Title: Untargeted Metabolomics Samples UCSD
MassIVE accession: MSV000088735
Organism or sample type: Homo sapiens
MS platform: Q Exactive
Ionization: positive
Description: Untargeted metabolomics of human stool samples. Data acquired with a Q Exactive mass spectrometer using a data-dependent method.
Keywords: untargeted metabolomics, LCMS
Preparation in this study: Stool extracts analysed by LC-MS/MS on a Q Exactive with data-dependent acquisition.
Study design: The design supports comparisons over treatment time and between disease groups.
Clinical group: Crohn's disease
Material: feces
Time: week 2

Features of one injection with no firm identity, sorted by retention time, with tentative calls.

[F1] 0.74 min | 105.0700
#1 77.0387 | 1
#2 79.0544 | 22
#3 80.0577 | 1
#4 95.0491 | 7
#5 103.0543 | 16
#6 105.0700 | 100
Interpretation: Ion formula C8H9+; adduct and structure open.

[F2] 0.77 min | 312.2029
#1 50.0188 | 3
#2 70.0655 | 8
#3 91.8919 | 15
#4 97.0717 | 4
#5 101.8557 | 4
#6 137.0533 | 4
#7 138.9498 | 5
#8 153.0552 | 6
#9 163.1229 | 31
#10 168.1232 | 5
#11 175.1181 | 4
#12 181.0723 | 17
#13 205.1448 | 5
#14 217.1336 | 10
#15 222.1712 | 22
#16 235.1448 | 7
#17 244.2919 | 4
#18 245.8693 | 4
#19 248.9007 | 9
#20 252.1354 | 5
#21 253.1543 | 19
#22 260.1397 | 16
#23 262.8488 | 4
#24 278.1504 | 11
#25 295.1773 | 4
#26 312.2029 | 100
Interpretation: Neutral losses: NH3 to 295.1773. Ranked ion formulas (unconfirmed): C14H26N5O3+ 0.86. The first would be C14H25N5O3 as [M+H]+. Assuming C14H26N5O3+: main product ions: 295.1773 C14H23N4O3+, 253.1543 C13H21N2O3+, 252.1354 C12H18N3O3+, 235.1448 C13H19N2O2+, 222.1712 C11H20N5+, 217.1336 C13H17N2O+, 205.1448 C11H17N4+, 181.0723 C7H9N4O2+, 163.1229 C10H15N2+, 153.0552 C8H9O3+, 70.0655 C4H8N+.

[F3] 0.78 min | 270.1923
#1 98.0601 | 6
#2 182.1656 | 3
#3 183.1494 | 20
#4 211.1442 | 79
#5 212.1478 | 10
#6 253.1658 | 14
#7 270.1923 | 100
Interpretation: Tentatively cyclo(L-Leu-Arg), CC(C)CC1NC(=O)C(CCCNC(=N)N)NC1=O or a related isomer (C12H23N5O2, [M+H]+). Estimated probability 0.51.
Candidates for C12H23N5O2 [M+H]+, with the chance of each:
cyclo(L-Leu-Arg), CC(C)CC1NC(=O)C(CCCNC(=N)N)NC1=O, p=36%
CCC(C)C1NC(=O)C(CCCNC(=N)N)NC1=O (in silico), p=8%
not listed, p=56%
Peaks:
270.1923 C12H24N5O2+ precursor
253.1658 C12H21N4O2+ (loss of NH3)
211.1442 C11H19N2O2+ (loss of CH5N3)
183.1494 C10H19N2O+ (loss of C2H5N3O)
182.1656 C10H20N3+ (loss of C2H4N2O2)
98.0601 C5H8NO+ (loss of C7H16N4O)

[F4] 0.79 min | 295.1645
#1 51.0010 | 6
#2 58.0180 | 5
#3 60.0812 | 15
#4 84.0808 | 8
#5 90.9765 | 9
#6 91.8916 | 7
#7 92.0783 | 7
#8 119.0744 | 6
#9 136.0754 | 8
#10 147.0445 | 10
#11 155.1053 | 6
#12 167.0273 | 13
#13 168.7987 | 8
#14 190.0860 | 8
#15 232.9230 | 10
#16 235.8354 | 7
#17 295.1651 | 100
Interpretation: Ion formula probably C15H23N2O4+. This scan alone may not settle the call.

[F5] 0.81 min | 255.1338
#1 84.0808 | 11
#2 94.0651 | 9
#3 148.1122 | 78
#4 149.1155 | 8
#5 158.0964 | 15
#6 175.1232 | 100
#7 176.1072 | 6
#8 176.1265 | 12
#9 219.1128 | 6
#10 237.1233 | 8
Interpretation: Tentatively pyrraline, NC(CCCCn1c(C=O)ccc1CO)C(=O)O (C12H18N2O4, [M+H]+). Estimated probability 0.70.
Candidates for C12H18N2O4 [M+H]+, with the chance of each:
pyrraline, NC(CCCCn1c(C=O)ccc1CO)C(=O)O, p=70%
NC(CCCCc1cc(CO)[nH]c1C=O)C(=O)O, p=4%
not listed, p=26%
Peaks:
237.1233 C12H17N2O3+ (loss of H2O)
219.1128 C12H15N2O2+ (loss of 2 H2O)
176.1072 C11H14NO+ (loss of CH5NO3)
175.1232 C11H15N2+ (loss of CH4O4)
158.0964 C11H12N+ (loss of CH7NO4)
148.1122 C10H14N+ (loss of C2H5NO4)
94.0651 C6H8N+ (loss of C6H11NO4)
84.0808 C5H10N+ (loss of C7H9NO4)

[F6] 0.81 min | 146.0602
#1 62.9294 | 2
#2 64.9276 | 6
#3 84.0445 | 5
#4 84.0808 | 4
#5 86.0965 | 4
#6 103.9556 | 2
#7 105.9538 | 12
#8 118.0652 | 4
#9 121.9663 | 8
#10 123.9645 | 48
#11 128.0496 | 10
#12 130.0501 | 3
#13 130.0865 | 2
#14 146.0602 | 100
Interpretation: Ion formula probably C9H8NO+.

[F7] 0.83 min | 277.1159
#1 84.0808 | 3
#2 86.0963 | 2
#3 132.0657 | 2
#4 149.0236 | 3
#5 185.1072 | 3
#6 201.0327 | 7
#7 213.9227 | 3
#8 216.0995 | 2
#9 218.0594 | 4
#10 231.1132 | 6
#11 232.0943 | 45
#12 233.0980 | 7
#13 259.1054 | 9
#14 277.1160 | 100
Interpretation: Ion formula probably C12H18N2NaO4+. Estimated probability 0.60.
Candidates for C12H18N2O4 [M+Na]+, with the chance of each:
Furosine, NC(CCCCNCC(=O)c1ccco1)C(=O)O, p=15%
pyrraline, NC(CCCCn1c(C=O)ccc1CO)C(=O)O, p=14%
Pyridosine, Cc1cc(=O)c(O)cn1CCCCC(N)C(=O)O, p=11%
not listed, p=60%
Peaks:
277.1160 C12H18N2NaO4+ precursor
259.1054 C12H16N2NaO3+ (loss of H2O)
232.0943 C11H15NNaO3+ (loss of CH3NO)
216.0995 C11H15NNaO2+ (loss of CH3NO2)
185.1072 C12H13N2+ (loss of H5NaO4)
149.0236 C8H5O3+ (loss of C4H13N2NaO)
132.0657 C5H10NO3+ (loss of C7H8NNaO)
86.0963 C5H12N+ (loss of C7H6NNaO4)
84.0808 C5H10N+ (loss of C7H8NNaO4)

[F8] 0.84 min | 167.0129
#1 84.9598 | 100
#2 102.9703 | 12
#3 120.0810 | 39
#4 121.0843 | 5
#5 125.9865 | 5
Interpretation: Probably not a sample metabolite as such: calcium adduct ion, CaC5H7N2O2+. Estimated probability 0.86.

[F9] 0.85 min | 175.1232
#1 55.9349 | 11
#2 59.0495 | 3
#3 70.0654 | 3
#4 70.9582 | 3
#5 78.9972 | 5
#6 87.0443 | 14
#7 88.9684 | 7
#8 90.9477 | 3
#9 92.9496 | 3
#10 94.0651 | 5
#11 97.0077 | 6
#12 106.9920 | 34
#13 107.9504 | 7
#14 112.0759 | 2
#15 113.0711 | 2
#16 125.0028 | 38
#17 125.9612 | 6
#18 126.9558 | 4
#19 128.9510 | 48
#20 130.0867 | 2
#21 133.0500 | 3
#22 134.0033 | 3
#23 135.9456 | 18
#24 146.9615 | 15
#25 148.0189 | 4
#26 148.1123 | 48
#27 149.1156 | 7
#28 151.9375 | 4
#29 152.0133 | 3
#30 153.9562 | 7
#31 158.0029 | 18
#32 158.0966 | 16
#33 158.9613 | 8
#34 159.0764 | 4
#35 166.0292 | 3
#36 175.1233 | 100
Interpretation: Ion formula C11H15N2+; adduct and structure open. May be an in-source fragment. Much of the strong signal is not assigned to this ion.

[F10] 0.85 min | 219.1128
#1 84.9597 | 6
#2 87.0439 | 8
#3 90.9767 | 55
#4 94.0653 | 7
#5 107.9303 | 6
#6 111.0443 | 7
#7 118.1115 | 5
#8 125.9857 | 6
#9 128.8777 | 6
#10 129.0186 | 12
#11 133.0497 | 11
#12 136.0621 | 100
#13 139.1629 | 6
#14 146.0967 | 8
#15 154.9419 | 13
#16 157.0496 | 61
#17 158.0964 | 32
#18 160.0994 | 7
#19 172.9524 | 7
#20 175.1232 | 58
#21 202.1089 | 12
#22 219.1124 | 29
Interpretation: Ion formula probably C12H15N2O2+.

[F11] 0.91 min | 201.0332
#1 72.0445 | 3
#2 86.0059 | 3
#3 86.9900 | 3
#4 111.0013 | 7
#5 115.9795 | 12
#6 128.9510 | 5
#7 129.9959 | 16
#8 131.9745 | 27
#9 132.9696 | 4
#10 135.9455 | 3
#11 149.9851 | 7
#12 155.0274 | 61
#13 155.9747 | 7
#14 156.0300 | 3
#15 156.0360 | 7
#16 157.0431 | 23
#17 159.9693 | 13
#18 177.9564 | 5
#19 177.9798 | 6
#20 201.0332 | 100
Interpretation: Reads as inorganic or metal-containing ion. This scan alone may not settle the call. Estimated probability 0.78.

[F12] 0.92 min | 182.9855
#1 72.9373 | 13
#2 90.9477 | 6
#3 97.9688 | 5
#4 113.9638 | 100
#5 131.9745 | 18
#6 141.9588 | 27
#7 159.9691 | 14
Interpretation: Reads as inorganic or metal-containing ion. Estimated probability 0.80.

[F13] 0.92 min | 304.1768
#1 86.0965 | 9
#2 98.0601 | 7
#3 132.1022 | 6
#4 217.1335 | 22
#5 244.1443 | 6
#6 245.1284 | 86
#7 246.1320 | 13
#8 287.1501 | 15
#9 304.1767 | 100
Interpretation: Tentatively N=C(N)NCCCC1NC(=O)C(Cc2ccccc2)NC1=O or a related isomer (C15H21N5O2, [M+H]+). Estimated probability 0.56.
Candidates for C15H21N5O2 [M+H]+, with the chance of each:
N=C(N)NCCCC1NC(=O)C(Cc2ccccc2)NC1=O, p=56%
not listed, p=44%
Peaks:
304.1767 C15H22N5O2+ precursor
287.1501 C15H19N4O2+ (loss of NH3)
245.1284 C14H17N2O2+ (loss of CH5N3)
244.1443 C14H18N3O+ (loss of CH4N2O)
217.1335 C13H17N2O+ (loss of C2H5N3O)
132.1022 C6H14NO2+ (loss of C9H8N4)
98.0601 C5H8NO+
86.0965 C5H12N+

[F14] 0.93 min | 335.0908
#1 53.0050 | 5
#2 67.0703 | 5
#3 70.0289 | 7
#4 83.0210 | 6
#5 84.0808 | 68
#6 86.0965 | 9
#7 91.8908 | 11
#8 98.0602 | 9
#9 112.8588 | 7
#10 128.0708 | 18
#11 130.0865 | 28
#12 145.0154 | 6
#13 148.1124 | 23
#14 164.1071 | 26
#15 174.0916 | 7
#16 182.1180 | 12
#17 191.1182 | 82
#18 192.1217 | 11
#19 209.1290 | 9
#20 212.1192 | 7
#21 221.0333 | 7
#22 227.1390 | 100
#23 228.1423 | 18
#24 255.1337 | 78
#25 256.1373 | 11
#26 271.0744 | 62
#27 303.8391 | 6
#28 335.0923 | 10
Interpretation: Ion C12H19N2O7S+, likely [M+H]+ of C12H18N2O7S; structure open. Estimated probability 0.75.
Peaks:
335.0923 C12H19N2O7S+ precursor
271.0744 C11H15N2O4S+ (loss of CH2O2 + H2O)
255.1337 C12H19N2O4+ (loss of SO3)
227.1390 C11H19N2O3+ (loss of CO4S)
209.1290 C11H17N2O2+ (loss of CH2O5S)
191.1182 C11H15N2O+ (loss of CH4O6S)
182.1180 C10H16NO2+ (loss of C2H3NO5S)
174.0916 C11H12NO+ (loss of CH7NO6S)
164.1071 C10H14NO+ (loss of C2H5NO6S)
148.1124 C10H14N+ (loss of C2H5NO7S)
130.0865 C6H12NO2+
128.0708 C6H10NO2+
98.0602 C5H8NO+
86.0965 C5H12N+
84.0808 C5H10N+
70.0289 C3H4NO+

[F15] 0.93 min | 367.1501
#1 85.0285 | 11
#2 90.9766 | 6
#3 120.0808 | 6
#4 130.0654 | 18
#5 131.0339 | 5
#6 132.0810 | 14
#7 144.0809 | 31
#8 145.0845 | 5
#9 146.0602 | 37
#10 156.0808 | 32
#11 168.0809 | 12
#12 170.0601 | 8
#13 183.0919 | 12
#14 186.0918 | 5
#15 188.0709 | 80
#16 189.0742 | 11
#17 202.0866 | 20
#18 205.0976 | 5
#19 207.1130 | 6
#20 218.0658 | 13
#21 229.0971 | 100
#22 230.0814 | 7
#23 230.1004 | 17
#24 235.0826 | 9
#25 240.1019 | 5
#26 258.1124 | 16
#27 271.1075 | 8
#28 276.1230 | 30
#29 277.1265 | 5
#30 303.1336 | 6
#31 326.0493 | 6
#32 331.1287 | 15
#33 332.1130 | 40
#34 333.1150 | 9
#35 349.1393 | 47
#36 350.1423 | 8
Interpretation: [M+H]+ of C17H22N2O7; probably 1-beta-D-Glucopyranosyl-L-tryptophan, NC(Cc1cn(C2OC(CO)C(O)C(O)C2O)c2ccccc12)C(=O)O or a near isomer. Estimated probability 0.85.
Candidates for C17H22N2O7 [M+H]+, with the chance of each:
Tryptophan 2-C-mannoside, NC(Cc1c(C2OC(CO)C(O)C(O)C2O)[nH]c2ccccc12)C(=O)O, p=30%
1-beta-D-Glucopyranosyl-L-tryptophan, NC(Cc1cn(C2OC(CO)C(O)C(O)C2O)c2ccccc12)C(=O)O, p=22%
O=C(O)C1Cc2c([nH]c3ccccc23)C(C(O)C(O)C(O)C(O)CO)N1, p=3%
not listed, p=45%
Peaks:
349.1393 C17H21N2O6+ (loss of H2O)
332.1130 C17H18NO6+ (loss of H2O + NH3)
331.1287 C17H19N2O5+ (loss of 2 H2O)
303.1336 C16H19N2O4+ (loss of CH2O2 + H2O)
276.1230 C15H18NO4+ (loss of C2H5NO3)
271.1075 C15H15N2O3+ (loss of C2H8O4)
258.1124 C15H16NO3+ (loss of C2H7NO4)
240.1019 C15H14NO2+ (loss of C2H9NO5)
230.0814 C13H12NO3+ (loss of C4H11NO4)
229.0971 C13H13N2O2+ (loss of C4H10O5)
218.0658 C8H12NO6+ (loss of C9H11NO)
207.1130 C11H15N2O2+ (loss of C6H8O5)
205.0976 C11H13N2O2+ (loss of C6H10O5)
202.0866 C12H12NO2+ (loss of C5H11NO5)
188.0709 C11H10NO2+ (loss of C6H13NO5)
186.0918 C12H12NO+ (loss of C5H11NO6)
183.0919 C12H11N2+ (loss of C5H12O7)
170.0601 C11H8NO+ (loss of C6H15NO6)
168.0809 C12H10N+ (loss of C5H13NO7)
156.0808 C11H10N+
146.0602 C9H8NO+
144.0809 C10H10N+
132.0810 C9H10N+
131.0339 C5H7O4+
130.0654 C9H8N+
120.0808 C8H10N+
85.0285 C4H5O2+

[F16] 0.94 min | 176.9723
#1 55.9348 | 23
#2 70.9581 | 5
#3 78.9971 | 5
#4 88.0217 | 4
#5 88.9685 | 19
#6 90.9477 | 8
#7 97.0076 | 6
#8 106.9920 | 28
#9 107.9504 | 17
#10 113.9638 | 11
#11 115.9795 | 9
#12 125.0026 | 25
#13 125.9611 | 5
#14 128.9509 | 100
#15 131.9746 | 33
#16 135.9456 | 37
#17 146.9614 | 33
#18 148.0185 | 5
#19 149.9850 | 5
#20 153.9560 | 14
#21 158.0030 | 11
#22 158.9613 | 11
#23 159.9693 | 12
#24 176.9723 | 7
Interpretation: Reads as inorganic or metal-containing ion. Estimated probability 0.80.
